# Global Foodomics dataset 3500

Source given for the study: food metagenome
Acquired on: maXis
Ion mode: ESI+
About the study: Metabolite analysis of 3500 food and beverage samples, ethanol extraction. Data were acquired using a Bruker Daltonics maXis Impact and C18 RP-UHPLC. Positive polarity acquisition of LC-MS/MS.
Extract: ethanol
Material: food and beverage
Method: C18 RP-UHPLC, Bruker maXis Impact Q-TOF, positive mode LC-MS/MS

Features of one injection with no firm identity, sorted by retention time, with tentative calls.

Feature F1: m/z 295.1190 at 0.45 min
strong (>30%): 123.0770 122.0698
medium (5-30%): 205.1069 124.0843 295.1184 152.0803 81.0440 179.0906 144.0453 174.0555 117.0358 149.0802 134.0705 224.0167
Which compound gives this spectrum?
By mass alone: 152.0803 C7H10N3O+, 122.0698 C6H8N3+, 81.0440 C4H5N2+.

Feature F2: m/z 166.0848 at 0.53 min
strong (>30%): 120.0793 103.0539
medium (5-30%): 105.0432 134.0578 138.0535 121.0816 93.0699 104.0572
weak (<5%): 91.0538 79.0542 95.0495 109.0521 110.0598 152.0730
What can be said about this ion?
Mass differences fit CH4O to 134.0578, CH2O2 to 120.0793. By mass alone: 120.0793 C8H10N+, 103.0539 C8H7+, 93.0699 C7H9+.

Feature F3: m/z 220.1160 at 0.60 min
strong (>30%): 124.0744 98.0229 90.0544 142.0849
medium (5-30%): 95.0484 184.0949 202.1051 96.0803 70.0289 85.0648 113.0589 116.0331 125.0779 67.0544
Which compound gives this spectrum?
Mass differences fit H2O to 202.1051, 2 H2O to 184.0949. By mass alone: 116.0331 C4H6NO3+, 96.0803 C6H10N+, 90.0544 C3H8NO2+, 85.0648 C5H9O+, 67.0544 C5H7+.

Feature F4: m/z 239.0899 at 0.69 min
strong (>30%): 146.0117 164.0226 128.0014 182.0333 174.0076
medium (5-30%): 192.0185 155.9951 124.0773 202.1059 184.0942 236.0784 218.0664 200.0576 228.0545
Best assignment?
Probably not a sample metabolite as such: calcium adduct ion, CaC6H19N2O5+. Confidence 0.64.

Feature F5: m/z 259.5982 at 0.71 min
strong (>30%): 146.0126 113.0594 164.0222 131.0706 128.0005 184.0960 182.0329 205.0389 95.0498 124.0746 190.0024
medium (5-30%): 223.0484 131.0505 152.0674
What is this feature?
No annotation.

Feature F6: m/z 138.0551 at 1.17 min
strong (>30%): 138.0546 [precursor]
medium (5-30%): 78.0346 96.0440 [C5H6NO+] 108.0444 [C6H6NO+] 79.0413 [C5H5N+•] 124.0413
weak (<5%): 95.0368 [C5H5NO+•]
Which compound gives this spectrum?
Composition C7H8NO2+; not identified further. Class: Pyridines and derivatives. Confidence 1.00.

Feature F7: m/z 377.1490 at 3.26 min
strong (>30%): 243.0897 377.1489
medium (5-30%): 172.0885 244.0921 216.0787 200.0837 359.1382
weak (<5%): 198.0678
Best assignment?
Formula candidates: C14H25N4O6S+ (100% of fragment height).

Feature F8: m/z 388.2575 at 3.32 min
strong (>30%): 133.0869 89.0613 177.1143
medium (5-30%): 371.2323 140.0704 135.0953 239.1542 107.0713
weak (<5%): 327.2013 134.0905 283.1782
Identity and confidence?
Composition C16H38NO9+; not identified further.

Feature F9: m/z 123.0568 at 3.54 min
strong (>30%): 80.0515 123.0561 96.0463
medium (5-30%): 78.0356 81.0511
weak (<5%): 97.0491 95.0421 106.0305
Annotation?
Mass differences fit HCN to 96.0463, HNCO to 80.0515, CH3NO to 78.0356.

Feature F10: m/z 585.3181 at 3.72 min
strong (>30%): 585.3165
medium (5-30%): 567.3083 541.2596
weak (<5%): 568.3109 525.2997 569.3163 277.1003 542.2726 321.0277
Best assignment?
Ion formula probably C32H45N2O8+.

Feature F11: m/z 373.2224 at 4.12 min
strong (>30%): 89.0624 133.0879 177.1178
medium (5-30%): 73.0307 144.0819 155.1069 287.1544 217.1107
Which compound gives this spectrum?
Composition C19H33O7+; not identified further. This scan alone may not settle the call. Some main peaks are unassigned, so the spectrum may be mixed.

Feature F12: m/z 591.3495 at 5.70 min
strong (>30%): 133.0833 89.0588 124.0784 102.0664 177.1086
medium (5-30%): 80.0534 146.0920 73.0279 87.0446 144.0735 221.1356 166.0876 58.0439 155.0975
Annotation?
By mass alone: 89.0588 C4H9O2+, 73.0279 C3H5O2+.

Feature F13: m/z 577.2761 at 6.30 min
strong (>30%): 311.1240 [C12H24O7P+]
medium (5-30%): 142.9365 312.1278 133.0828 184.0719 [C9H12O4+•] 89.0591 [C4H9O2+] 177.1116 [C8H17O4+] 313.1144
weak (<5%): 124.0797 329.1298 58.0442
What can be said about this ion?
Ion formula probably C27H46O11P+. This scan alone may not settle the call. Confidence 0.77.

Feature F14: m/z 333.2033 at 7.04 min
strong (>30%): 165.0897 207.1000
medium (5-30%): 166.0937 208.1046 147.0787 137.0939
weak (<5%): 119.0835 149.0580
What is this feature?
Formula candidates: C15H29N2O6+ (70% of fragment height).

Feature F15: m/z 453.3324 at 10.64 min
strong (>30%): 187.0361 [C9H8NaO3+]
medium (5-30%): 188.0407 453.3326 [precursor] 205.0472
Annotation?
Ion formula probably C28H46NaO3+. Confidence 0.58.
Ranked candidates for C28H46O3 [M+Na]+: Cc1c(O)cc2c(c1C=O)OC(C)(CCCC(C)CCCC(C)CCCC(C)C)CC2: 11% | Cc1cc(O)c(C=O)c2c1OC(C)(CCCC(C)CCCC(C)CCCC(C)C)CC2: 10% | CC(=O)c1c(O)ccc2c1OC(C)(CCCC(C)CCCC(C)CCCC(C)C)CC2: 6% | CC(=O)c1cc2c(cc1O)OC(C)(CCCC(C)CCCC(C)CCCC(C)C)CC2: 4% | not listed: 69%

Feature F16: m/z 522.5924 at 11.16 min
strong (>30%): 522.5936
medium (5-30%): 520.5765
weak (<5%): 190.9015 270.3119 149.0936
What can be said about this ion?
Likely inorganic or metal-containing ion. Confidence 0.65.

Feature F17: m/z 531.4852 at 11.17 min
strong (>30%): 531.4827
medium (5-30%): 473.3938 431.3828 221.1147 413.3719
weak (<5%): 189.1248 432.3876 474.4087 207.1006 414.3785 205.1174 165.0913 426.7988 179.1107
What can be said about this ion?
Composition C32H64N2NaO2+; not identified further. Another ion of the same compound would help confirm this.

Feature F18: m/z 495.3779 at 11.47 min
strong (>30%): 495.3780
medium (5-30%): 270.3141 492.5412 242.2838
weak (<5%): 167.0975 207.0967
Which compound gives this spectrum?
Composition C31H52NaO3+; not identified further. Another ion of the same compound would help confirm this.

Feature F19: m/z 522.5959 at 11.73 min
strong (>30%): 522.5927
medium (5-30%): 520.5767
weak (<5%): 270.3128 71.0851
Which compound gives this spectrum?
Composition C36H76N+; not identified further.

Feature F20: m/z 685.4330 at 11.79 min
strong (>30%): 685.4309 [precursor]
weak (<5%): 496.2659 [C28H42NaO4P+•] 609.3951
What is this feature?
[M+Na]+ of C42H63O4P, probably Tris(2,4-di-tert-butylphenyl)phosphate, CC(C)(C)c1ccc(OP(=O)(Oc2ccc(C(C)(C)C)cc2C(C)(C)C)Oc2ccc(C(C)(C)C)cc2C(C)(C)C)c(C(C)(C)C)c1. Class: Organic phosphoric acids and derivatives. Another ion of the same compound would help confirm this. Confidence 0.73.

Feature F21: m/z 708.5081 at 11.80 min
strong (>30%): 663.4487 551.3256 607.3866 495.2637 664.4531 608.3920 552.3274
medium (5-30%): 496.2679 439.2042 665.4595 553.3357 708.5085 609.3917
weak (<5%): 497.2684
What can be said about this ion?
Mass differences fit C2H7N to 663.4487. Formula candidates: C42H72NNaO4P+ (77% of fragment height).

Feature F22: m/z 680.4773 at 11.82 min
strong (>30%): 495.2637 [C30H40O4P+] 551.3256 [C34H48O4P+] 607.3887 [C38H56O4P+] 663.4484 [C42H64O4P+] 552.3294 608.3925 664.4551 [C42H65O4P+•]
medium (5-30%): 496.2704 [C30H41O4P+•] 439.2054 677.4171 440.2010 553.3372 497.2614 609.3849
Which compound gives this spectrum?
[M+NH4]+ of C42H63O4P, probably Tris(2,4-di-tert-butylphenyl)phosphate, CC(C)(C)c1ccc(OP(=O)(Oc2ccc(C(C)(C)C)cc2C(C)(C)C)Oc2ccc(C(C)(C)C)cc2C(C)(C)C)c(C(C)(C)C)c1. Class: Organic phosphoric acids and derivatives. Confidence 0.80.
Ranked candidates for C42H63O4P [M+NH4]+: Tris(2,4-di-tert-butylphenyl)phosphate, CC(C)(C)c1ccc(OP(=O)(Oc2ccc(C(C)(C)C)cc2C(C)(C)C)Oc2ccc(C(C)(C)C)cc2C(C)(C)C)c(C(C)(C)C)c1: 80% | not listed: 20%

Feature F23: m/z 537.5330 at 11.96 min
strong (>30%): 282.2776 [C18H36NO+]
medium (5-30%): 299.3040 [C18H39N2O+] 283.2814 281.2944 [C18H37N2+] 300.3069
weak (<5%): 537.5330 [precursor]
Best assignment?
Tentatively N-[2-(hexadecanoylamino)ethyl]hexadecanamide, CCCCCCCCCCCCCCCC(=O)NCCNC(=O)CCCCCCCCCCCCCCC or a related isomer (C34H68N2O2, [M+H]+). Class: Fatty Acyls. Confidence 0.68.
Ranked candidates for C34H68N2O2 [M+H]+: N-[2-(hexadecanoylamino)ethyl]hexadecanamide, CCCCCCCCCCCCCCCC(=O)NCCNC(=O)CCCCCCCCCCCCCCC: 68% | not listed: 32%

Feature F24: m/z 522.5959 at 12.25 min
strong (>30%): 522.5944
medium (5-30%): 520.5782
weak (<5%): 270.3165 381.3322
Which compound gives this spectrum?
Composition C36H76N+; not identified further.

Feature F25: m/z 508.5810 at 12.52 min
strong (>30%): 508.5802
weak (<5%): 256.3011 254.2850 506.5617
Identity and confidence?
Ion formula probably C35H74N+.

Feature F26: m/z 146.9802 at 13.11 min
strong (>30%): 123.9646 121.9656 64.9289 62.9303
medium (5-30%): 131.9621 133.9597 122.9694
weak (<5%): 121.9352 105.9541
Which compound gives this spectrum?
Likely inorganic or metal-containing ion. Confidence 0.80.

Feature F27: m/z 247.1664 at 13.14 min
strong (>30%): 124.0871 148.0863 [C8H10N3+]
medium (5-30%): 107.0610 165.1142 125.0898
Which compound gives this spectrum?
Ion formula probably C12H19N6+. Confidence 0.74.

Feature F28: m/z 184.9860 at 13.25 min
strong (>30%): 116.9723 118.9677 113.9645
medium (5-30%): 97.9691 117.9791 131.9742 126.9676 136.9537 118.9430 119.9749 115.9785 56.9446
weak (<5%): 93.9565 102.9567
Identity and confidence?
Likely inorganic or metal-containing ion. Confidence 0.80.

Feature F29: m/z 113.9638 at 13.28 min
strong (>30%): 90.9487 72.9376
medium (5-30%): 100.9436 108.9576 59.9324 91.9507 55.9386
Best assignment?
Likely inorganic or metal-containing ion. Confidence 0.80.
